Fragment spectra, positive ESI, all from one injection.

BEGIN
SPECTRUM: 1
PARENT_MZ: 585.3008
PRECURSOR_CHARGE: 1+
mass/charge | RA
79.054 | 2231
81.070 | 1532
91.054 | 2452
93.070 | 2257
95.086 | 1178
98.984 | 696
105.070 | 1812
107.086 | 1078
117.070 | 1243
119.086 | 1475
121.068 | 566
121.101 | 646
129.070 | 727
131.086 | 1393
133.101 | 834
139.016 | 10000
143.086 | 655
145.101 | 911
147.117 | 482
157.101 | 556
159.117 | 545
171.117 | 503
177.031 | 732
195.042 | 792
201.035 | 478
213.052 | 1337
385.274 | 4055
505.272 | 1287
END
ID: By mass alone: 171.117 C13H15+, 159.117 C12H15+, 157.101 C12H13+, 145.101 C11H13+, 143.086 C11H11+, 133.101 C10H13+, 131.086 C10H11+, 129.070 C10H9+, 121.101 C9H13+, 119.086 C9H11+, 117.070 C9H9+, 107.086 C8H11+, 105.070 C8H9+, 95.086 C7H11+, 93.070 C7H9+, 91.054 C7H7+, 81.070 C6H9+, 79.054 C6H7+. No formula scored well. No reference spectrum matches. Elutes at 9.8 min.

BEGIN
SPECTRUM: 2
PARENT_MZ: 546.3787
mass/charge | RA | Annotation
81.070 | 1122 | C6H9+
85.101 | 735 | C6H13+
91.054 | 408 | C7H7+
95.086 | 1793 | C7H11+
97.101 | 598 | C7H13+
100.112 | 634 | C6H14N+
104.107 | 465 | C5H14NO+
109.101 | 1041 | C8H13+
111.117 | 511 | C8H15+
123.117 | 641 | C9H15+
137.133 | 410 | C10H17+
144.102 | 668 | C7H14NO2+
184.073 | 440 | 
211.206 | 2356 | C14H27O+
229.216 | 606 | C14H29O2+
236.149 | 801 | C10H22NO5+
285.243 | 10000 | C17H33O3+
303.253 | 1223 | C17H35O4+
546.379 | 9355 | C32H52NO6+ precursor
END
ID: The ion is C32H52NO6+. A better scan would help confirm this. Elutes at 9.8 min.

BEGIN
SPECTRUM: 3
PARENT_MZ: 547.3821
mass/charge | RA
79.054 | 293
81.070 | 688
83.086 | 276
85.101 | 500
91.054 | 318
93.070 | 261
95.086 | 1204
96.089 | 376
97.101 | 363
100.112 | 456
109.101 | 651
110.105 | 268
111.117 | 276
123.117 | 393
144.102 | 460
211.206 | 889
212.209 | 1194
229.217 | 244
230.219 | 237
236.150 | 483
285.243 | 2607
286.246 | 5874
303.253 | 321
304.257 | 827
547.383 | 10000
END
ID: The ion is C32H52NO6+. What was isolated is the M+1 isotope of that ion. Elutes at 9.8 min.

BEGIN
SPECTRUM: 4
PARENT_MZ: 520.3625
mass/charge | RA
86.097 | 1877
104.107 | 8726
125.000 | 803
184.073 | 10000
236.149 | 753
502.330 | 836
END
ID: By mass alone: 104.107 C5H14NO+, 86.097 C5H12N+. Tentative formulas, best first: C30H50NO6+ (score 0.43, explains 92%). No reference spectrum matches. Elutes at 9.9 min.

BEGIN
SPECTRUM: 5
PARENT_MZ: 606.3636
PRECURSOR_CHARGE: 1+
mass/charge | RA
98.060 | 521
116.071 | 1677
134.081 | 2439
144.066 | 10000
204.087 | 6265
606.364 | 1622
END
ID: By mass alone: 144.066 C6H10NO3+, 134.081 C5H12NO3+, 116.071 C5H10NO2+, 98.060 C5H8NO+. Tentative formulas, best first: C33H52NO9+ (score 0.81, explains 100%). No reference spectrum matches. Elutes at 9.9 min.

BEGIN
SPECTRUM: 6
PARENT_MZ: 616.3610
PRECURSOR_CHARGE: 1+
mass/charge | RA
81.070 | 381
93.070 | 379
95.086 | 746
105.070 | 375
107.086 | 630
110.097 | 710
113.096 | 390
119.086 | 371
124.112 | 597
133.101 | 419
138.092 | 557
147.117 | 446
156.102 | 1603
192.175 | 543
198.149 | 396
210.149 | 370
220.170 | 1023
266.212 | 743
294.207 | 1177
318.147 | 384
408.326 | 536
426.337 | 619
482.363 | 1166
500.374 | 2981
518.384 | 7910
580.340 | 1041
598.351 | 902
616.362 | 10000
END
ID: Precursor loses H2O to 598.351, 2 H2O to 580.340, H3PO4 to 518.384. By mass alone: 156.102 C8H14NO2+, 147.117 C11H15+, 138.092 C8H12NO+, 133.101 C10H13+, 124.112 C8H14N+, 110.097 C7H12N+, 107.086 C8H11+, 95.086 C7H11+. Tentative formulas, best first: C33H55KNO7+ (score 0.27, explains 100%). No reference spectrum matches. Elutes at 9.9 min.

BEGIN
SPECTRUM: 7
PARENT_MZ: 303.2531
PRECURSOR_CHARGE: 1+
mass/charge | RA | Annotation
81.070 | 5825 | C6H9+
83.086 | 2832 | C6H11+
85.101 | 4482 | C6H13+
91.054 | 1801 | C7H7+
93.070 | 3469 | C7H9+
95.086 | 10000 | C7H11+
97.101 | 2356 | C7H13+
105.070 | 2218 | C8H9+
107.086 | 3137 | C8H11+
109.065 | 1859 | C7H9O+
109.101 | 5469 | C8H13+
119.086 | 2268 | C9H11+
121.065 | 2467 | C8H9O+
121.101 | 2152 | C9H13+
123.117 | 2522 | C9H15+
131.086 | 2411 | C10H11+
133.101 | 2385 | C10H13+
135.081 | 1931 | C9H11O+
145.101 | 2103 | C11H13+
147.117 | 1903 | C11H15+
149.060 | 7114 | 
183.117 | 1846 | 
211.206 | 3503 | C14H27O+ loss of C3H8O3
243.138 | 2983 | 
243.175 | 2224 | 
261.149 | 5928 | 
285.185 | 3171 | 
285.243 | 8833 | C17H33O3+ loss of H2O
END
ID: Probably MG 14:0, C17H34O4, as [M+H]+. Elutes at 9.9 min.

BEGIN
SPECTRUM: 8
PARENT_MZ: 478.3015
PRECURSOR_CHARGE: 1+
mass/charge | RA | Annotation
79.054 | 942 | C6H7+
81.070 | 745 | C6H9+
83.086 | 1329 | C6H11+
93.070 | 807 | C7H9+
95.086 | 437 | C7H11+
97.101 | 5273 | C7H13+
107.086 | 2886 | C8H11+
109.101 | 694 | C8H13+
119.085 | 406 | C9H11+
125.096 | 9282 | C8H13O+
135.080 | 2247 | C9H11O+
153.091 | 1958 | C9H13O2+
157.122 | 635 | C9H17O2+
171.102 | 1942 | C9H15O3+
185.117 | 681 | C10H17O3+
189.112 | 2598 | C9H17O4+
203.128 | 4780 | C10H19O4+
227.128 | 4575 | C12H19O4+
259.154 | 10000 | C13H23O5+
443.264 | 6357 | C23H39O8+ loss of H2O + NH3
END
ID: Ion formula probably C23H44NO9+. Elutes at 9.9 min.

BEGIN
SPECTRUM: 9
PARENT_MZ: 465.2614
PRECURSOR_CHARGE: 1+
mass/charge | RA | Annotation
81.070 | 1055 | C6H9+
83.086 | 1158 | C6H11+
93.070 | 734 | C7H9+
95.086 | 1141 | C7H11+
97.101 | 950 | C7H13+
98.984 | 710 | H4O4P+
105.070 | 521 | C8H9+
107.086 | 943 | C8H11+
109.065 | 493 | C7H9O+
109.101 | 848 | C8H13+
117.055 | 1107 | C5H9O3+
119.086 | 884 | C9H11+
121.101 | 1267 | C9H13+
123.117 | 466 | C9H15+
133.101 | 542 | C10H13+
135.117 | 748 | C10H15+
137.000 | 837 | C3H6O4P+
145.102 | 540 | C11H13+
147.081 | 464 | C10H11O+
155.010 | 2435 | C3H8O5P+
237.222 | 805 | C16H29O+
253.047 | 1175 | C8H14O7P+
311.258 | 10000 | C19H35O3+
447.249 | 580 | 
END
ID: Ion formula probably C22H42O8P+. Elutes at 10.0 min.

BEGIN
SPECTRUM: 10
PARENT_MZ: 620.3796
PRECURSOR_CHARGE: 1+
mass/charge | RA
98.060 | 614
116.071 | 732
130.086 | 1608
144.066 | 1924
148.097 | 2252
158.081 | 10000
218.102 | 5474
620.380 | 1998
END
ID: Tentative formulas, best first: C34H54NO9+ (score 0.81, explains 100%). Under C34H54NO9+: fragments: 218.102 C9H16NO5+, 158.081 C7H12NO3+. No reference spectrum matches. Elutes at 10.0 min.

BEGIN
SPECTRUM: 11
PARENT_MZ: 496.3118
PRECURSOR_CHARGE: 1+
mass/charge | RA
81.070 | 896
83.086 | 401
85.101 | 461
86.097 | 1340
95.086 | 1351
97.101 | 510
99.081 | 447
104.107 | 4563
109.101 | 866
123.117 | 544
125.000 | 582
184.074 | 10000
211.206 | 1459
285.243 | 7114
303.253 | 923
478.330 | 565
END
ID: By mass alone: 123.117 C9H15+, 109.101 C8H13+, 104.107 C5H14NO+, 97.101 C7H13+, 95.086 C7H11+, 86.097 C5H12N+, 81.070 C6H9+. No formula scored well. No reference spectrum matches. Elutes at 10.0 min.

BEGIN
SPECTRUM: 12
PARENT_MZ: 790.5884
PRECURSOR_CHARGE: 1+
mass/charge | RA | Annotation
81.070 | 443 | C6H9+
87.044 | 710 | C4H7O2+
97.065 | 747 | C6H9O+
99.081 | 876 | C6H11O+
101.096 | 663 | C6H13O+
115.076 | 3013 | C6H11O2+
117.091 | 10000 | C6H13O2+
145.086 | 591 | C7H13O3+
157.123 | 596 | C9H17O2+
175.133 | 4434 | C9H19O3+
233.175 | 1454 | C12H25O4+
END
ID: [M+NH4]+ of C39H80O14, probably CC(O)COC(C)COC(C)COC(C)COC(C)COC(C)COC(C)COC(C)COC(C)COC(C)COC(C)COC(C)COC(C)CO. Likely class: Organooxygen compounds. Elutes at 10.0 min.
Chance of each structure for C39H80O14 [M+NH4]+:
- CC(O)COC(C)COC(C)COC(C)COC(C)COC(C)COC(C)COC(C)COC(C)COC(C)COC(C)COC(C)COC(C)CO (0.75)
- something else (0.25)

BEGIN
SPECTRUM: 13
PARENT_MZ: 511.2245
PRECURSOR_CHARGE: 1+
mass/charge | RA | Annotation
83.049 | 1632 | C5H7O+
91.054 | 2275 | C7H7+
101.060 | 495 | C5H9O2+
119.086 | 10000 | C9H11+
175.016 | 813 | C6H8O4P+
215.047 | 2512 | C9H12O4P+
275.068 | 709 | C11H16O6P+
315.099 | 410 | C14H20O6P+
333.125 | 617 | C18H22O4P+
393.147 | 5078 | C20H26O6P+
433.178 | 1432 | C23H30O6P+ loss of C6H6
511.224 | 2479 | C29H36O6P+ precursor
END
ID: Ion formula probably C29H36O6P+. Elutes at 10.1 min.
Chance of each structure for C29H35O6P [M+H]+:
- CC(C)(c1ccccc1)c1ccc(OP2(=O)OCC(CO)(CO)CO2)c(C(C)(C)c2ccccc2)c1 (in silico) (0.10)
- something else (0.90)

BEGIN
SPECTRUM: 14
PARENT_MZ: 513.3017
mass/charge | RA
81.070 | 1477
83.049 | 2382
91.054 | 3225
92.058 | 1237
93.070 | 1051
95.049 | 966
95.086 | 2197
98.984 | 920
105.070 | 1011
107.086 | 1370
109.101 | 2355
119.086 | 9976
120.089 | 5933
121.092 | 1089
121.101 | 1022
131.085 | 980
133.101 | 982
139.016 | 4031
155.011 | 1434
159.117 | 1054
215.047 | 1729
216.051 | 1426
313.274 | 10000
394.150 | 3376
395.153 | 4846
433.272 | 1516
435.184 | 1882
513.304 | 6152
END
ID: By mass alone: 159.117 C12H15+, 133.101 C10H13+, 131.085 C10H11+, 121.101 C9H13+, 119.086 C9H11+, 109.101 C8H13+, 107.086 C8H11+, 105.070 C8H9+, 95.086 C7H11+, 95.049 C6H7O+, 93.070 C7H9+, 91.054 C7H7+, 83.049 C5H7O+, 81.070 C6H9+. No formula scored well. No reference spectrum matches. Elutes at 10.1 min.

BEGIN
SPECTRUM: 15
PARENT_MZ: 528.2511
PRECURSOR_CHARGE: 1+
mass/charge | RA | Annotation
83.049 | 1707 | C5H7O+
91.054 | 2134 | C7H7+
101.060 | 561 | C5H9O2+
102.055 | 486 | 
119.086 | 10000 | C9H11+
175.016 | 765 | C6H8O4P+
215.047 | 2532 | C9H12O4P+
275.068 | 799 | C11H16O6P+
311.258 | 507 | 
315.099 | 618 | C14H20O6P+
333.125 | 766 | C18H22O4P+
393.146 | 7549 | C20H26O6P+
433.178 | 1990 | C23H30O6P+ loss of C6H9N
511.225 | 9272 | C29H36O6P+ loss of NH3
END
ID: Ion formula probably C29H39NO6P+. Elutes at 10.1 min.

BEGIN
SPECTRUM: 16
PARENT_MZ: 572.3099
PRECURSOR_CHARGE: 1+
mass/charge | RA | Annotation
79.055 | 502 | C6H7+
81.070 | 3101 | C6H9+
83.086 | 2047 | C6H11+
89.060 | 569 | C4H9O2+
91.054 | 917 | C7H7+
93.070 | 1066 | C7H9+
95.086 | 2312 | C7H11+
97.065 | 718 | C6H9O+
97.101 | 1661 | C7H13+
107.086 | 1289 | C8H11+
109.101 | 1578 | C8H13+
111.080 | 621 | C7H11O+
111.117 | 514 | C8H15+
121.101 | 4258 | C9H13+
123.117 | 2001 | C9H15+
135.117 | 3835 | C10H15+
137.133 | 1460 | C10H17+
139.112 | 443 | C9H15O+
149.133 | 1863 | C11H17+
163.148 | 956 | C12H19+
191.001 | 464 | C6H7O5S+
219.211 | 6909 | C16H27+
237.221 | 10000 | C16H29O+
255.232 | 2162 | C16H31O2+
311.258 | 9609 | C19H35O3+
329.269 | 3445 | C19H37O4+
537.272 | 468 | C25H45O10S+ loss of H2O + NH3
END
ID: Probably SQMG 16:1, C25H46O11S, as [M+NH4]+. Elutes at 10.1 min.

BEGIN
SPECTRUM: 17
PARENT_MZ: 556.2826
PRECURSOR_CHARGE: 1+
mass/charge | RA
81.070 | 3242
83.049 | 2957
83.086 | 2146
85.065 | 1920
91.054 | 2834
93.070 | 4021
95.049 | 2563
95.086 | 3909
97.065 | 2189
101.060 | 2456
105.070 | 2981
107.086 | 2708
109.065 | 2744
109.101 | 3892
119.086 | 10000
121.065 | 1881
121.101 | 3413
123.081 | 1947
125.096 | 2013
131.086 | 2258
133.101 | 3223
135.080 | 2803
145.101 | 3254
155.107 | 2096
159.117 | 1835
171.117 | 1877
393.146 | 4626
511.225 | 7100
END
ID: Precursor loses C2H7N to 511.225. By mass alone: 171.117 C13H15+, 159.117 C12H15+, 155.107 C9H15O2+, 145.101 C11H13+, 135.080 C9H11O+, 133.101 C10H13+, 131.086 C10H11+, 125.096 C8H13O+, 123.081 C8H11O+, 121.101 C9H13+, 121.065 C8H9O+, 119.086 C9H11+, 109.101 C8H13+, 109.065 C7H9O+, 107.086 C8H11+, 105.070 C8H9+, 101.060 C5H9O2+, 97.065 C6H9O+, 95.086 C7H11+, 95.049 C6H7O+, 93.070 C7H9+, 91.054 C7H7+, 85.065 C5H9O+, 83.086 C6H11+, 83.049 C5H7O+, 81.070 C6H9+. No formula scored well. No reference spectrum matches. Elutes at 10.1 min.

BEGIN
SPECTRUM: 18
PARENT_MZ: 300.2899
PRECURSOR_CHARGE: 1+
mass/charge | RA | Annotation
81.070 | 2815 | C6H9+
83.086 | 2651 | C6H11+
93.070 | 1046 | C7H9+
95.086 | 3108 | C7H11+
97.065 | 922 | C6H9O+
97.101 | 2458 | C7H13+
107.086 | 1429 | C8H11+
109.101 | 2170 | C8H13+
111.081 | 1027 | C7H11O+
111.117 | 1080 | C8H15+
114.091 | 891 | C6H12NO+
121.101 | 2214 | C9H13+
123.117 | 1321 | C9H15+
125.096 | 753 | C8H13O+
135.117 | 2397 | C10H15+
149.133 | 1757 | C11H17+
163.148 | 1620 | C12H19+
166.159 | 820 | 
180.175 | 850 | 
198.185 | 766 | C12H24NO+
205.195 | 1410 | C15H25+ loss of C3H13NO2
222.222 | 1417 | C15H28N+ loss of C3H10O2
223.206 | 755 | C15H27O+ loss of C3H11NO
226.180 | 1829 | 
247.242 | 1720 | C18H31+ loss of 2 H2O + NH3
265.253 | 1812 | C18H33O+ loss of H2O + NH3
268.227 | 10000 | 
282.279 | 5723 | C18H36NO+ loss of H2O
END
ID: The ion is C18H38NO2+. Elutes at 10.1 min.

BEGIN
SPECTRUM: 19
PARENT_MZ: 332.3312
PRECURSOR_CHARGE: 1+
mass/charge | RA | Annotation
91.054 | 3958 | C7H7+
240.269 | 2551 | C16H34N+ loss of C7H8
332.331 | 10000 | C23H42N+ precursor
END
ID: Tentatively Benzyl-dimethyl-tetradecylammonium, CCCCCCCCCCCCCC[N+](C)(C)Cc1ccccc1 or a related isomer (C23H42N, [M]+). Elutes at 10.1 min.
Chance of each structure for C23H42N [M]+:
- Benzyl-dimethyl-tetradecylammonium, CCCCCCCCCCCCCC[N+](C)(C)Cc1ccccc1 (0.32)
- something else (0.68)

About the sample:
Source given for the study: Ocean Environmental Samples
Mass spectrometer: Q Exactive
Method: Q Exactive
Data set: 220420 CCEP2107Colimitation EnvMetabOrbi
Tags: Ocean
